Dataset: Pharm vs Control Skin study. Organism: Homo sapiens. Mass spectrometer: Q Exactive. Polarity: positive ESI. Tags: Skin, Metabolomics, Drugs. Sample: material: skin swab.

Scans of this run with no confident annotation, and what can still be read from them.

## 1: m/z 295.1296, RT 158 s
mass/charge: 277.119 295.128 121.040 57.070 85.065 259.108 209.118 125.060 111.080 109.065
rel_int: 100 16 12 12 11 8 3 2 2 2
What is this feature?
Losses from the precursor: H2O to 277.119. Ion formula C14H19N2O5+; adduct and structure open. This scan alone may not settle the call.

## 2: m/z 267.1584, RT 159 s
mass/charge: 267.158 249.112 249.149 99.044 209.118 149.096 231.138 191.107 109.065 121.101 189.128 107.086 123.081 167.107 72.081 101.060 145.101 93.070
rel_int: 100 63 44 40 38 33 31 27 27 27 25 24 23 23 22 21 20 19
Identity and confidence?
Losses from the precursor: H2O to 249.149, 2 H2O to 231.138, C6H10O4 to 121.101. Fragments with one fitting formula: 149.096 C10H13O+, 109.065 C7H9O+, 99.044 C5H7O2+. Formula: undetermined. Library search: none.

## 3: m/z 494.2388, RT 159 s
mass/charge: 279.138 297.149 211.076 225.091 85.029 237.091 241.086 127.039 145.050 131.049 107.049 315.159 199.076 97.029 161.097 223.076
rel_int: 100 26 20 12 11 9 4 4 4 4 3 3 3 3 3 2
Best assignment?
C25H36NO9+; most likely C25H32O9 as [M+NH4]+. No structure assigned. Some main peaks are unassigned, so the spectrum may be mixed.

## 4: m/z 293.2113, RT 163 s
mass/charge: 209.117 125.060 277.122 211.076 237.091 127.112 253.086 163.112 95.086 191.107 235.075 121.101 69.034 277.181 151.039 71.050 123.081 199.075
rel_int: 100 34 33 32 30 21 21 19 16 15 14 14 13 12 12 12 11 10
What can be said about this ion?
Ion formula C18H29O3+; adduct and structure open. This scan alone may not settle the call.

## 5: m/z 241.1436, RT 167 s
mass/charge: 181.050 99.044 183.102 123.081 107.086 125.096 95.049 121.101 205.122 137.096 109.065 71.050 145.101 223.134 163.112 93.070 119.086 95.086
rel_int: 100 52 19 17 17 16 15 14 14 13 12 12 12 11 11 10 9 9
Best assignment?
Losses from the precursor: H2O to 223.134, 2 H2O to 205.122. C13H21O4+; most likely C13H20O4 as [M+H]+. No structure assigned.

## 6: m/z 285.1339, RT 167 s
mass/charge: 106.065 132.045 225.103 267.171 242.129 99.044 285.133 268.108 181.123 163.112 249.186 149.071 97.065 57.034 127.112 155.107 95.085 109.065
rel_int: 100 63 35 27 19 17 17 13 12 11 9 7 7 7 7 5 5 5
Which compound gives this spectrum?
Losses from the precursor: NH3 to 268.108, HNCO to 242.129. Best ion formula, uncertain: C15H17N4O2+.
Chance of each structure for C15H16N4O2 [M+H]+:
- NC(=O)Nc1ccc(Cc2ccc(NC(N)=O)cc2)cc1: 33%
- other: 67%

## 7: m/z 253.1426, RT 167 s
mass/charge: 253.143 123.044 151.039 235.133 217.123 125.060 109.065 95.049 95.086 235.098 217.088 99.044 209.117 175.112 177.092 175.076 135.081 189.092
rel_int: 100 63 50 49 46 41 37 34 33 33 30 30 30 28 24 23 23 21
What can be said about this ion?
Losses from the precursor: H2O to 235.133. Fragments with one fitting formula: 125.060 C7H9O2+, 123.044 C7H7O2+, 109.065 C7H9O+. Formula: undetermined. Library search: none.

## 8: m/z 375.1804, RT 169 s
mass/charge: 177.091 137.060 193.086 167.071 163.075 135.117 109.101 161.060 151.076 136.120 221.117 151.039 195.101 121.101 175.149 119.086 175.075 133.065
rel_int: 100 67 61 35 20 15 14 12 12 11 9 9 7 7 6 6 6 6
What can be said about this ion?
C21H27O6+; most likely C21H26O6 as [M+H]+. No structure assigned.
Chance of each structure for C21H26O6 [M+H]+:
- Hexahydrocurcumin, COc1cc(CCC(=O)CC(O)CCc2ccc(O)c(OC)c2)ccc1O: 15%
- C=CCc1cc(OC)c(OC(C)C(O)c2ccc(O)c(OC)c2)c(OC)c1: 8%
- other: 77%
